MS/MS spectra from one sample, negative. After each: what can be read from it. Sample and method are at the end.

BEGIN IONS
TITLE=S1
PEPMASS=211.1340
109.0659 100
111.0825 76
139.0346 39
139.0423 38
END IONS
Ion formula C12H19O3-; adduct and structure open. A better scan would help confirm this. RT = 6.7 min.
Fragment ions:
109.0659: C7H9O-
111.0825: C7H11O-
Structure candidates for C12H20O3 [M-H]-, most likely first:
3-butan-2-yl-3-(2-methylpropyl)oxolane-2,5-dione, CCC(C)C1(CC(C)C)CC(=O)OC1=O: 11%
other: 89%

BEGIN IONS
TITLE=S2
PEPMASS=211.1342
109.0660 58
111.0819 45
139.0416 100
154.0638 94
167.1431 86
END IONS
Likely formula C12H20O3 ([M-H]-, ion C12H19O3-). RT = 6.8 min.
Fragment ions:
109.0660: C7H9O-
111.0819: C7H11O-
154.0638: C8H10O3-•
Structure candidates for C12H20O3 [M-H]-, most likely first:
2-tert-butyl-5,5-dimethyl-4-oxohex-2-enoic acid, CC(C)(C)C(=O)C=C(C(=O)O)C(C)(C)C: 6%
3,3-bis(2-methylpropyl)oxolane-2,5-dione, CC(C)CC1(CC(C)C)CC(=O)OC1=O: 6%
3,5-ditert-butyl-5-hydroxyfuran-2-one, CC(C)(C)C1=CC(O)(C(C)(C)C)OC1=O: 6%
3,4-ditert-butyloxolane-2,5-dione, CC(C)(C)C1C(=O)OC(=O)C1C(C)(C)C: 3%
other: 79%

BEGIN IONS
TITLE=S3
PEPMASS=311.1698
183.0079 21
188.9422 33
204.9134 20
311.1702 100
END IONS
Ion formula C17H27O3S-; adduct and structure open. A better scan would help confirm this. RT = 6.8 min

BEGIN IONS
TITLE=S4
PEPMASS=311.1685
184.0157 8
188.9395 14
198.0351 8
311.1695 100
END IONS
Ion formula probably C17H27O3S-. A better scan would help confirm this. RT = 6.8 min

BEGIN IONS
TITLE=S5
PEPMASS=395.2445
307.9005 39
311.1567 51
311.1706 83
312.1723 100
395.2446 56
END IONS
Ion formula probably C22H35O6-. Some main peaks are unassigned, so the spectrum may be mixed. RT = 6.8 min

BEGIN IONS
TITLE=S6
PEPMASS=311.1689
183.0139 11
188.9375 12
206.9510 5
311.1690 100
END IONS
Ion formula C17H27O3S-; adduct and structure open. A better scan would help confirm this. RT = 6.8 min

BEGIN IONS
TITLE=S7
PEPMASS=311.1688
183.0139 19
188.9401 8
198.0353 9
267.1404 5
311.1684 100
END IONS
Ion formula C17H27O3S-; adduct and structure open. A better scan would help confirm this. RT = 6.9 min

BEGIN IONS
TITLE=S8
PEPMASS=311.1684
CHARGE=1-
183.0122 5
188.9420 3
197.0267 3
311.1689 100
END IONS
Ion formula C17H27O3S-; adduct and structure open. A better scan would help confirm this. RT = 6.9 min

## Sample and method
Source: Asparagopsis taxiformis
Instrument: Bruker timsTOF
Preparation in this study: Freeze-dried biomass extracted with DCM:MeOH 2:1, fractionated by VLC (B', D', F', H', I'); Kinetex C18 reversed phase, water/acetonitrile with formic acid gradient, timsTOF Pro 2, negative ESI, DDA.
Material: gametophyte thalli
Time: Winter
Sampling year: 2021
Run details: site: Shikmona; sample source: sample
Title: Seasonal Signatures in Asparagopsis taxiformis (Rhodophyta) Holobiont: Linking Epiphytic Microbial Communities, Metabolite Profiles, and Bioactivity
